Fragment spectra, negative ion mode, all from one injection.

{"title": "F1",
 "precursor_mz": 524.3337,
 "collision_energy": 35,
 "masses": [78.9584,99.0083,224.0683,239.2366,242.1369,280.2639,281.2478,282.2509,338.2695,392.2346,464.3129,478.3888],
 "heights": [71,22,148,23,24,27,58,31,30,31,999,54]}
Likely formula C24H50NO6P ([M+HCOO]-, ion C25H51NO8P-). Estimated probability 0.91. RT = 2.6 min.
Annotated peaks: 78.9584 = O3P- | 224.0683 = C7H15NO5P- | 281.2478 = C18H33O2- | 464.3129 = C23H47NO6P- (C2H4O2 lost)

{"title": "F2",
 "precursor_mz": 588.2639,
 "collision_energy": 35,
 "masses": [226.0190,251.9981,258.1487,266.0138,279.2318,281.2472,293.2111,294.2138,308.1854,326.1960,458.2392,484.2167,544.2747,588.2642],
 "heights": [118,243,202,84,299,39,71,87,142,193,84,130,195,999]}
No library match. Candidate ion formulas, none certain: C27H42NO13- (score 0.65, explains 89%). Top candidate: [M-H]- of C27H43NO13. Assuming C27H42NO13-: fragments: 544.2747 C26H42NO11-, 484.2167 C23H34NO10-, 458.2392 C22H36NO9-, 326.1960 C17H28NO5-, 308.1854 C17H26NO4-, 293.2111 C18H29O3-, 281.2472 C18H33O2-, 279.2318 C18H31O2-, 266.0138 C7H8NO10-, 258.1487 C16H20NO2-, 251.9981 C6H6NO10-, 226.0190 C5H8NO9-. Precursor loses CO2 to 544.2747. The spectrum may be mixed. RT = 2.6 min

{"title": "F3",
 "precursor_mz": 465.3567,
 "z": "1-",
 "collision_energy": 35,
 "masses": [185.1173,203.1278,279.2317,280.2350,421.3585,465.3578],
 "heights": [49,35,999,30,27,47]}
Likely formula C28H50O5 ([M-H]-, ion C28H49O5-). Estimated probability 0.75. RT = 2.6 min.
Annotated peaks: 185.1173 = C10H17O3- | 279.2317 = C18H31O2- | 465.3578 = C28H49O5- precursor

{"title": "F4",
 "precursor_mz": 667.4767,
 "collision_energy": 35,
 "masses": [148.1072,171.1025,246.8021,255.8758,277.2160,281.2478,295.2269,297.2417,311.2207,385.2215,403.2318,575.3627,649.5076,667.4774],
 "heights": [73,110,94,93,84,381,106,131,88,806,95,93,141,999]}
Composition C38H67O9-; not identified further. This scan alone may not settle the call. Estimated probability 0.94. RT = 2.6 min.
Annotated peaks: 171.1025 = C9H15O3- | 277.2160 = C18H29O2- | 281.2478 = C18H33O2- | 295.2269 = C18H31O3- | 297.2417 = C18H33O3- | 311.2207 = C18H31O4- | 385.2215 = C20H33O7- | 403.2318 = C20H35O8- | 667.4774 = C38H67O9- precursor

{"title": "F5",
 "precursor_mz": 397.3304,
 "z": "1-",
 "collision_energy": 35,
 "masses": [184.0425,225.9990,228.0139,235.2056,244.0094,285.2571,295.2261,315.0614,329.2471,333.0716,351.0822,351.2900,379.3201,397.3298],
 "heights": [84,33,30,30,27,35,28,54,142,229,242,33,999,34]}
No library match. Candidate ion formulas, none certain: C24H45O4- (score 0.80, explains 40%). Top candidate: [M-H]- of C24H46O4. Precursor loses H2O to 379.3201. RT = 2.6 min

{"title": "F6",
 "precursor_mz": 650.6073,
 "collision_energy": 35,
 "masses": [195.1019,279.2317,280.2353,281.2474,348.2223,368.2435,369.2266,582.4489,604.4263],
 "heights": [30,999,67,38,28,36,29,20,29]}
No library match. Candidate ion formulas, none certain: C41H80NO4- (score 0.76, explains 55%). RT = 2.6 min

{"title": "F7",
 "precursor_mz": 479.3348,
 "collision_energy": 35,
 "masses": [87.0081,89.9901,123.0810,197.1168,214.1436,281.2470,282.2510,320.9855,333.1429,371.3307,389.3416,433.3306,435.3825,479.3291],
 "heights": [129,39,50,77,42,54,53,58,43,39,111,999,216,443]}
Ion formula probably C28H47O6-. This scan alone may not settle the call. Estimated probability 0.86. The spectrum may be mixed. RT = 2.6 min.
Annotated peaks: 87.0081 = C3H3O3- | 123.0810 = C8H11O- | 197.1168 = C11H17O3- | 281.2470 = C18H33O2- | 389.3416 = C26H45O2- (C2H2O4 lost) | 433.3306 = C27H45O4- (CH2O2 lost)

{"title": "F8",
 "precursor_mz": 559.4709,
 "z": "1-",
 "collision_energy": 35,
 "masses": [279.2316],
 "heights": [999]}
Composition C36H63O4-; not identified further. This scan alone may not settle the call. Estimated probability 0.97. RT = 2.6 min.
Annotated peaks: 279.2316 = C18H31O2-

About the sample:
Organism: Homo sapiens
Mass spectrometer: Obitrap ID-X Tribrid
Material: tibial bone
Method: HILIC, negative ESI, metabolomics
Decomposition stage: Skeletonised
Clinical group: deceased body donor
Time: 872 days post-mortem
Data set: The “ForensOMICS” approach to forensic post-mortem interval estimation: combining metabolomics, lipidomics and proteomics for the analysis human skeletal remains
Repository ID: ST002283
